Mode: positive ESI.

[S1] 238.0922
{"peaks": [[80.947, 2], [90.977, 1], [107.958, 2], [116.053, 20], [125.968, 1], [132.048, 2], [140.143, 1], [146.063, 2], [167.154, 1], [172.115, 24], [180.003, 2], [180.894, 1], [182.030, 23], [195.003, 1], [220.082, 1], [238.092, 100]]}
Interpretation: Best ion formula, uncertain: C9H12N5O3+. A better scan would help confirm this. Observed at 64 s. Energy setting: 25.

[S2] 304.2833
{"peaks": [[80.948, 1], [90.977, 1], [96.922, 1], [106.951, 3], [113.060, 1, "C6H9O2+"], [118.086, 1, "C5H12NO2+"], [120.003, 1], [146.118, 2, "C7H16NO2+"], [164.029, 2], [164.128, 1, "C7H18NO3+"], [186.149, 1], [212.237, 10, "C14H30N+"], [242.247, 7, "C15H32NO+"], [286.182, 1], [286.274, 1, "C17H36NO2+"], [287.128, 1], [304.285, 100, "precursor"]]}
Interpretation: Best ion formula, uncertain: C17H38NO3+. Confidence 0.83. Observed at 64 s. Energy setting: 25.

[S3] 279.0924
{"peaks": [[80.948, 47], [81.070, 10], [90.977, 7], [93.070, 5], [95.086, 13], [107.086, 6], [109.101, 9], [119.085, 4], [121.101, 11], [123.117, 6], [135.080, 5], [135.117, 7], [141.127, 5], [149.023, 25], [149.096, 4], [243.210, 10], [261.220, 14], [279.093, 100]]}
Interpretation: No confident match or formula. The spectrum may be mixed. Observed at 64 s. Energy setting: 25.

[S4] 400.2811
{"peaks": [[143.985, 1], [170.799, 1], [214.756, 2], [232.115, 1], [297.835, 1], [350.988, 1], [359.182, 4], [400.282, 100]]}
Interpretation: Best ion formula, uncertain: C20H43KNO4+. This ion alone may not settle the call. Observed at 64 s. Energy setting: 25.

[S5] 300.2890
{"peaks": [[132.102, 1, "C6H14NO2+"], [146.117, 2, "C7H16NO2+"], [300.289, 100, "precursor"]]}
Interpretation: Ion formula C18H38NO2+; adduct and structure open. Confidence 1.00. Observed at 65 s. Energy setting: 25.

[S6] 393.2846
{"peaks": [[376.259, 100, "C21H34N3O3+"]]}
Interpretation: Best ion formula, uncertain: C21H37N4O3+. This ion alone may not settle the call. Confidence 0.75. Observed at 66 s. Energy setting: 25.

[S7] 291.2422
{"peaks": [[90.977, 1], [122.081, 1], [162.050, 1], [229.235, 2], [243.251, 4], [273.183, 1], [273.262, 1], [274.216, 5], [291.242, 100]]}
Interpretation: Best ion formula, uncertain: C18H31N2O+. Observed at 67 s. Energy setting: 25.

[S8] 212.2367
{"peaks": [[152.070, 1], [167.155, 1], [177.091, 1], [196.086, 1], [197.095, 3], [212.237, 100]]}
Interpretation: Ion formula C14H30N+; adduct and structure open. Possibly formed in the source. Observed at 68 s. Energy setting: 25.

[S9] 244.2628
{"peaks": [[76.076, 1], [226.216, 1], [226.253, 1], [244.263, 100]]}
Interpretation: Best ion formula, uncertain: C15H34NO+. Observed at 68 s. Energy setting: 25.

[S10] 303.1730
{"peaks": [[81.070, 3, "C6H9+"], [83.086, 5, "C6H11+"], [84.045, 3, "C4H6NO+"], [87.027, 5, "C4H7S+"], [90.977, 2], [112.039, 9, "C5H6NO2+"], [116.017, 4, "C4H6NOS+"], [116.053, 3, "C5H10NS+"], [130.050, 13, "C5H8NO3+"], [142.159, 26, "C9H20N+"], [144.012, 4, "C5H6NO2S+"], [157.104, 10, "C9H17S+"], [162.022, 14, "C5H8NO3S+"], [183.120, 4, "C11H19S+"], [200.146, 64, "C11H22NS+"], [200.165, 47, "C11H22NO2+"], [286.147, 46, "C14H24NO3S+"], [303.173, 100, "precursor"]]}
Interpretation: [M+H]+ of C14H26N2O3S; probably 2-[(2-octyl-1,3-thiazolidine-4-carbonyl)amino]acetic acid, CCCCCCCCC1NC(C(=O)NCC(=O)O)CS1 or a near isomer. Likely class: Carboxylic acids and derivatives. Confidence 0.71. Observed at 68 s. Energy setting: 25.
Ranked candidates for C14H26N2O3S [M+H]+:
2-[(2-octyl-1,3-thiazolidine-4-carbonyl)amino]acetic acid, CCCCCCCCC1NC(C(=O)NCC(=O)O)CS1 (0.71)
not listed (0.29)

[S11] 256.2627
{"peaks": [[88.076, 1, "C4H10NO+"], [102.092, 2, "C5H12NO+"], [256.263, 100, "precursor"]]}
Interpretation: Likely formula C16H33NO ([M+H]+, ion C16H34NO+). A better scan would help confirm this. Confidence 0.84. Observed at 69 s. Energy setting: 25.
Ranked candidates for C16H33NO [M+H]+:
Palmitamide, CCCCCCCCCCCCCCCC(N)=O (0.24)
N-methylpentadecanamide, CCCCCCCCCCCCCCC(=O)NC (0.04)
N-tetradecylacetamide, CCCCCCCCCCCCCCNC(C)=O (0.04)
not listed (0.68)

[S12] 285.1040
{"peaks": [[85.029, 8], [135.104, 5], [240.232, 7], [242.050, 24, "C13H10N2OS+•"], [243.058, 100, "C13H11N2OS+"], [285.105, 68, "precursor"]]}
Interpretation: Best ion formula, uncertain: C16H17N2OS+. Confidence 0.56. Observed at 71 s. Energy setting: 25.

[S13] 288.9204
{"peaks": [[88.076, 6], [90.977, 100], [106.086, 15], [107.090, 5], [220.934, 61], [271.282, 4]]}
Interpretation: Reads as inorganic or metal-containing ion. Confidence 0.80. Observed at 71 s. Energy setting: 25.

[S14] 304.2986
{"peaks": [[91.055, 6, "C7H7+"], [212.237, 9, "C14H30N+"], [304.299, 100, "precursor"]]}
Interpretation: [M]+ of C21H38N: Benzododecinium, CCCCCCCCCCCC[N+](C)(C)Cc1ccccc1, or an isomer much like it. Confidence 0.97. Observed at 71 s. Energy setting: 25.
Ranked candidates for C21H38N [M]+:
Benzododecinium, CCCCCCCCCCCC[N+](C)(C)Cc1ccccc1 (0.97)
not listed (0.03)

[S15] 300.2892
{"peaks": [[91.055, 3, "C7H7+"], [92.058, 2], [132.102, 1, "C6H14NO2+"], [133.064, 1], [146.117, 1, "C7H16NO2+"], [164.029, 2], [198.127, 2], [199.131, 3], [202.217, 1, "C12H28NO+"], [216.950, 1], [234.960, 1], [256.263, 7, "C16H34NO+"], [265.179, 1], [300.289, 100, "precursor"]]}
Interpretation: Best ion formula, uncertain: C18H38NO2+. Confidence 0.81. Observed at 72 s. Energy setting: 25.
Ranked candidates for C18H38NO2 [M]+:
2-(4-dodecylmorpholin-4-ium-4-yl)ethanol, CCCCCCCCCCCC[N+]1(CCO)CCOCC1 (0.50)
not listed (0.50)

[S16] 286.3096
{"peaks": [[212.237, 1, "C14H30N+"], [230.247, 12, "C14H32NO+"], [244.061, 1], [251.200, 2], [269.211, 2], [286.310, 100, "precursor"]]}
Interpretation: Best ion formula, uncertain: C18H40NO+. Confidence 0.65. Observed at 72 s. Energy setting: 25.

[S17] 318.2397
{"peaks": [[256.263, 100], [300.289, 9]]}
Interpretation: Ion formula C18H33NNaO2+; adduct and structure open. This ion alone may not settle the call. The spectrum may be mixed. Observed at 72 s. Energy setting: 25.

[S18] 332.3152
{"peaks": [[88.076, 1, "C4H10NO+"], [116.053, 1], [132.102, 1, "C6H14NO2+"], [134.019, 1], [135.003, 1], [150.112, 1, "C6H16NO3+"], [270.278, 7, "C17H36NO+"], [314.304, 1], [332.315, 100, "precursor"]]}
Interpretation: Likely formula C19H41NO3 ([M+H]+, ion C19H42NO3+). Confidence 0.80. Observed at 72 s. Energy setting: 25.
Ranked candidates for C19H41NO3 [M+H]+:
CCCCCCCCCCCCCN(CCO)CCOCCO (in silico) (0.20)
not listed (0.80)

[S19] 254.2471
{"peaks": [[86.060, 1, "C4H8NO+"], [100.076, 4, "C5H10NO+"], [254.247, 100, "precursor"]]}
Interpretation: Ion formula C16H32NO+; adduct and structure open. Confidence 0.99. Observed at 73 s. Energy setting: 25.

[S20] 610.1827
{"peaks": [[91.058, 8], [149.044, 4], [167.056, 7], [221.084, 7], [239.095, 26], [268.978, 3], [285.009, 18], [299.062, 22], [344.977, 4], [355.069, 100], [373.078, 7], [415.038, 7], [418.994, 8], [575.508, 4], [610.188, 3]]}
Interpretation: Reads as siloxane background ion. Confidence 0.95. Observed at 74 s. Energy setting: 25.

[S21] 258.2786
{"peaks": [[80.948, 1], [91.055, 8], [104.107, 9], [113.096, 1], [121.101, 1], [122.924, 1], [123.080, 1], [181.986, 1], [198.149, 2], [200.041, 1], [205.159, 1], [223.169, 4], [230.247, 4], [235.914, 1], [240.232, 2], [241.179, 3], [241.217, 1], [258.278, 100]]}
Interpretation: Best ion formula, uncertain: C16H36NO+. Observed at 75 s. Energy setting: 25.

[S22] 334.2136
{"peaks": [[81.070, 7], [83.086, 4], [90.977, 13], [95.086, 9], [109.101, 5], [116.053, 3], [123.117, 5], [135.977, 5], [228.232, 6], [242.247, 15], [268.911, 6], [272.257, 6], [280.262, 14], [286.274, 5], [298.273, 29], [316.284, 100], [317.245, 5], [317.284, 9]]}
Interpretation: Ion formula C18H33KNO2+; adduct and structure open. This ion alone may not settle the call. The spectrum may be mixed. Observed at 75 s. Energy setting: 25.

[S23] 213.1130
{"peaks": [[82.945, 2], [88.076, 8], [107.086, 1], [149.096, 2], [149.132, 1], [177.090, 4], [177.127, 2], [195.102, 2], [195.137, 3], [196.087, 13, "C12H10N3+"], [197.094, 45, "C12H11N3+•"], [213.113, 100, "precursor"]]}
Interpretation: Likely formula C12H12N4 ([M+H]+, ion C12H13N4+). Confidence 0.86. Observed at 76 s. Energy setting: 25.
Ranked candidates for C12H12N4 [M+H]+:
carbazole-3,6,9-triamine, Nc1ccc2c(c1)c1cc(N)ccc1n2N (0.12)
carbazole-2,7,9-triamine, Nc1ccc2c3ccc(N)cc3n(N)c2c1 (0.10)
5,10-dihydrophenazine-2,8-diamine, Nc1ccc2c(c1)Nc1cc(N)ccc1N2 (0.05)
biphenylene-2,3,6,7-tetramine, Nc1cc2c(cc1N)-c1cc(N)c(N)cc1-2 (0.05)
not listed (0.68)

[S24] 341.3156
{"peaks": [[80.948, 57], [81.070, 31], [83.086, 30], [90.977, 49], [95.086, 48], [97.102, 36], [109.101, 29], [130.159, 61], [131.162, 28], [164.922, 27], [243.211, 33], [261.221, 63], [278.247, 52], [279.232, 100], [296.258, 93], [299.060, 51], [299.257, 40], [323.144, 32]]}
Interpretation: Best ion formula, uncertain: C20H41N2O2+. Observed at 76 s. Energy setting: 25.

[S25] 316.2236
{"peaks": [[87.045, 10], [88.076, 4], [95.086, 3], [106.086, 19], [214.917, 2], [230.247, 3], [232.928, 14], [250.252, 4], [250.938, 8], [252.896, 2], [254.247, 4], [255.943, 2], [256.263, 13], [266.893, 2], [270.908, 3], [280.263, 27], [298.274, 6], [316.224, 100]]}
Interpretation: Ion formula C18H31NNaO2+; adduct and structure open. This ion alone may not settle the call. The spectrum may be mixed. Observed at 76 s. Energy setting: 25.

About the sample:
Organism or sample type: Homo sapiens
Instrument: ABI Sciex 6600 TripleTOF
Material: Cultured cells
Strain: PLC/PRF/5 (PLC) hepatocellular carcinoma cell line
Genotype: circLARP2 knockout
Run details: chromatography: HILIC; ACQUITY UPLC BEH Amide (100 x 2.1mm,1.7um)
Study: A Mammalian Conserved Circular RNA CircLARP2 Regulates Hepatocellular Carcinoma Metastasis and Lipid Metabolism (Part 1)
